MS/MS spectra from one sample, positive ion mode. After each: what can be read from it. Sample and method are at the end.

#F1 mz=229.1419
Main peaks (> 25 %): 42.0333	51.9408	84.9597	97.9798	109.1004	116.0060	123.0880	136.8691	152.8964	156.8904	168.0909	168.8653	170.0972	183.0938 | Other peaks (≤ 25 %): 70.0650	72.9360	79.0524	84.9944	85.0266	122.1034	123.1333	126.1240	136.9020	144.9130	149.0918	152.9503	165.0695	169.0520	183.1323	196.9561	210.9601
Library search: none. No confident formula. Fragments with one fitting formula: 70.0650 C4H8N+, 42.0333 C2H4N+. Commonly read as 70.0650 (proline immonium), though other structures fit. tR 401 s.

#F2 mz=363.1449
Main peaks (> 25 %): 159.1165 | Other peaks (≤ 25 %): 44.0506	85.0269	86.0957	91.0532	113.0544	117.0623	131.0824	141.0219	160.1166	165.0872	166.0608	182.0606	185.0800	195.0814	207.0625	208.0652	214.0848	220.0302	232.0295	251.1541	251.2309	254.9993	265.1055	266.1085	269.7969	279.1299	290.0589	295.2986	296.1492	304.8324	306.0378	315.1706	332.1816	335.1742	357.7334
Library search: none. No confident formula. Fragments with one fitting formula: 159.1165 C12H15+, 86.0957 C5H12N+, 44.0506 C2H6N+. tR 405 s.

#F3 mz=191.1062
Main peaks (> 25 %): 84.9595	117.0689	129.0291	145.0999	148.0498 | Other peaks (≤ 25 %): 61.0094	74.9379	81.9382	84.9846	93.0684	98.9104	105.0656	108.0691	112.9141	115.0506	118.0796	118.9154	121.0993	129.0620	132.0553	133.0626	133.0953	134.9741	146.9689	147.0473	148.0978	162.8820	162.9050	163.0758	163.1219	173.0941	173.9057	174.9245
Ion C12H15O2+, likely [M+H]+ of C12H14O2; structure open. Some main peaks are unassigned, so the spectrum may be mixed. tR 406 s.

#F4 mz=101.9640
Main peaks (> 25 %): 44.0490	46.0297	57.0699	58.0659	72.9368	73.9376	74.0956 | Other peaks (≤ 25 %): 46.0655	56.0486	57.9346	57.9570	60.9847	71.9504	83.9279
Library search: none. No confident formula. tR 406 s.

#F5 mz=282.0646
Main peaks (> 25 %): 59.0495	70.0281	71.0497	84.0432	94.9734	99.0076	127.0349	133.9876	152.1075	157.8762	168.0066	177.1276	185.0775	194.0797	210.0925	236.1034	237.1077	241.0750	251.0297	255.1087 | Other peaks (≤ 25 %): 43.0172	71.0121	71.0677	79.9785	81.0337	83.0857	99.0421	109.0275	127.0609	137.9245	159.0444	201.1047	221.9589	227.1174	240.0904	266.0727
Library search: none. No confident formula. Fragments with one fitting formula: 99.0076 C4H3O3+, 83.0857 C6H11+, 71.0497 C4H7O+, 71.0121 C3H3O2+, 70.0281 C3H4NO+, 59.0495 C3H7O+, 43.0172 C2H3O+. tR 408 s.

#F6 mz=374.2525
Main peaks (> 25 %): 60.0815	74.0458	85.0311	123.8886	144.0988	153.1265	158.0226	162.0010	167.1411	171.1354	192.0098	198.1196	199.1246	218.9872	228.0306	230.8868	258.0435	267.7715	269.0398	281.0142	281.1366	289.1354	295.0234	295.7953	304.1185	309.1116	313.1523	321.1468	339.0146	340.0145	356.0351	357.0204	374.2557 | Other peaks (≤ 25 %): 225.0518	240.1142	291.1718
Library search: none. No confident formula. Fragments with one fitting formula: 60.0815 C3H10N+. tR 408 s.

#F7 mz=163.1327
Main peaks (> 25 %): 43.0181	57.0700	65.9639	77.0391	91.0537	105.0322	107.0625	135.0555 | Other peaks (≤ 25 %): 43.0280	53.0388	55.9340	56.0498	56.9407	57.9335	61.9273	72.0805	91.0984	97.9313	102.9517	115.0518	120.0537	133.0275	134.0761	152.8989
Ion formula probably C8H19O3+. Some main peaks are unassigned, so the spectrum may be mixed. tR 410 s.

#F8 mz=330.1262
Main peaks (> 25 %): 85.0283 [C4H5O2+]	109.1012 [C8H13+]	127.1114 [C8H15O+]	149.0702 [C8H9N2O+]	150.0905 [C9H12NO+]	182.0627 [C9H12NOS+]	330.1277 [C17H20N3O2S+ precursor] | Other peaks (≤ 25 %): 45.0309	57.0324	71.0476	109.0636	120.0790	130.0803	133.1019 [C10H13+]	144.1029 [C7H14NO2+]	145.0471	149.1174	151.0983	157.0460	168.0863	169.1236	172.0959	174.1118	176.9854	195.8741	198.1834	207.0059	256.0101	282.9864	283.1288	285.9189	297.1444	312.1388	313.1190	315.1076
Likely Ufiprazole, COc1ccc2nc(SCc3ncc(C)c(OC)c3C)[nH]c2c1 (C17H19N3O2S, [M+H]+). Likely class: Benzimidazoles. Estimated probability 0.78. tR 411 s.
Possible structures for C17H19N3O2S [M+H]+ (probability): Ufiprazole, COc1ccc2nc(SCc3ncc(C)c(OC)c3C)[nH]c2c1 (78%); COc1ccc2[nH]c(SCc3ncc(C)c(OC)c3C)cc2n1 (4%); none of these (18%)

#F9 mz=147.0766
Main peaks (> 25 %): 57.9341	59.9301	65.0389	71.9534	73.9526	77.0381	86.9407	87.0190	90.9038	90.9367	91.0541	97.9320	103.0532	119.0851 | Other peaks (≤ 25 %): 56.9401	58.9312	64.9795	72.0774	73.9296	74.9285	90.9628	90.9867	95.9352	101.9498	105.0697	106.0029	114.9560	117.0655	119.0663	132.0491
Ion formula probably C5H11N2O3+. Some main peaks are unassigned, so the spectrum may be mixed. tR 412 s.

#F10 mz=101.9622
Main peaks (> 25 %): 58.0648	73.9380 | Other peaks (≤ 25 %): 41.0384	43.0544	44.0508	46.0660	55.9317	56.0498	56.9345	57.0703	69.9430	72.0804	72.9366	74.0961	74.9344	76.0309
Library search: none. No confident formula. tR 412 s.

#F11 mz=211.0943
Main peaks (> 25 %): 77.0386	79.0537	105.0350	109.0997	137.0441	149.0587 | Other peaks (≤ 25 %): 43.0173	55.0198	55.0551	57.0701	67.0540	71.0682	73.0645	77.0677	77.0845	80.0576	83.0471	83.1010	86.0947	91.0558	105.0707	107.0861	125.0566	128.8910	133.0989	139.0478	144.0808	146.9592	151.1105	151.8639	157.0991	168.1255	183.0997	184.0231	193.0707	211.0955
Ion formula probably C9H16NaO4+. tR 413 s.

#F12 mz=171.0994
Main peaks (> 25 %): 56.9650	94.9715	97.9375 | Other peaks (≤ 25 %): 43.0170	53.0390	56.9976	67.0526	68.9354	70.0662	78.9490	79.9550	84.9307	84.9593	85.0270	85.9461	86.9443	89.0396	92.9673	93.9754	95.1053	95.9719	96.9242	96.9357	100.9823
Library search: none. No confident formula. Fragments with one fitting formula: 43.0170 C2H3O+. tR 414 s.

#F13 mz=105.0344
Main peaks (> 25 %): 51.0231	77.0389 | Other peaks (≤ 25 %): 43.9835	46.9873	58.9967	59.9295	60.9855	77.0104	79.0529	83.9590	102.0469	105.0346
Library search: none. Candidate ion formulas, none certain: C7H5O+ (48% of fragment height). Assuming C7H5O+: fragments: 77.0389 C6H5+, 51.0231 C4H3+. Neutral losses: CO to 77.0389. tR 415 s.

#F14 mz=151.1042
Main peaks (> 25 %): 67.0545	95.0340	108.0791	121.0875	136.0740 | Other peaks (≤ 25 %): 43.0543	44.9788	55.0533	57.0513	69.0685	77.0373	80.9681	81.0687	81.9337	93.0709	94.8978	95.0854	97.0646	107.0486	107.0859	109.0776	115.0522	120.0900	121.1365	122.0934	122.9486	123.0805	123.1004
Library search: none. No confident formula. tR 416 s.

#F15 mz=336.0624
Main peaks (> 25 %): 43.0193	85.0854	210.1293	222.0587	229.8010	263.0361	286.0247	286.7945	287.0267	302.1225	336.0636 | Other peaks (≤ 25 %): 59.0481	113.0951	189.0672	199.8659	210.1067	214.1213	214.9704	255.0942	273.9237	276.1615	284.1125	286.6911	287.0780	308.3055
Ion formula probably C15H12F2N3O2S+. This ion alone may not settle the call. tR 416 s.

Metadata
Source: Homo sapiens
MS platform: 6545 Q-TOF LC/MS
Sample metadata: method: reversed-phase LC; dose: 5 uL injection
Dataset: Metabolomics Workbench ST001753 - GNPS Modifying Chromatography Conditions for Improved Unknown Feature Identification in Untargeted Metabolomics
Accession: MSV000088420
